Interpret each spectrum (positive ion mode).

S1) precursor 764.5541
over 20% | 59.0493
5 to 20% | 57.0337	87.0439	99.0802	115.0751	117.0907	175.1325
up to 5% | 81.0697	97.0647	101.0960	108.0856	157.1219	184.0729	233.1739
Low-mass fragments fit 117.0907 C6H13O2+, 115.0751 C6H11O2+, 99.0802 C6H11O+, 87.0439 C4H7O2+, 59.0493 C3H7O+, 57.0337 C3H5O+. Retention 3.7 min.

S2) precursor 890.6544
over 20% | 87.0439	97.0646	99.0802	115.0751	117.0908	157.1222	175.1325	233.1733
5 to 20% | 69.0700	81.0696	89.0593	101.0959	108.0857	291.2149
Low-mass fragments fit 157.1222 C9H17O2+, 117.0908 C6H13O2+, 115.0751 C6H11O2+, 101.0959 C6H13O+, 99.0802 C6H11O+, 97.0646 C6H9O+, 89.0593 C4H9O2+, 87.0439 C4H7O2+, 81.0696 C6H9+, 69.0700 C5H9+. Retention 4.0 min.

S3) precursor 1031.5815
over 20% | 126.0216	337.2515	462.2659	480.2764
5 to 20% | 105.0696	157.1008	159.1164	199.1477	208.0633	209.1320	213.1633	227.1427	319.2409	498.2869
Low-mass fragments fit 159.1164 C12H15+, 157.1008 C12H13+, 105.0696 C8H9+. Retention 4.0 min.

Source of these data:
Organism or sample type: Mus musculus
Mass spectrometer: Q Exactive
Study design: Small intestine tissue and luminal contents from mice infected with Trypanosoma cruzi (Chagas disease) or uninfected were profiled by untargeted LC-MS/MS. Samples were collected at 12 and 89 days post infection along intestinal positions.
Material: small intestine contents
Time: 89 days post infection
Treatment: uninfected control
Method: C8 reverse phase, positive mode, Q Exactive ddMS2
Data set: Mice GIMap Small-Intestine Positive
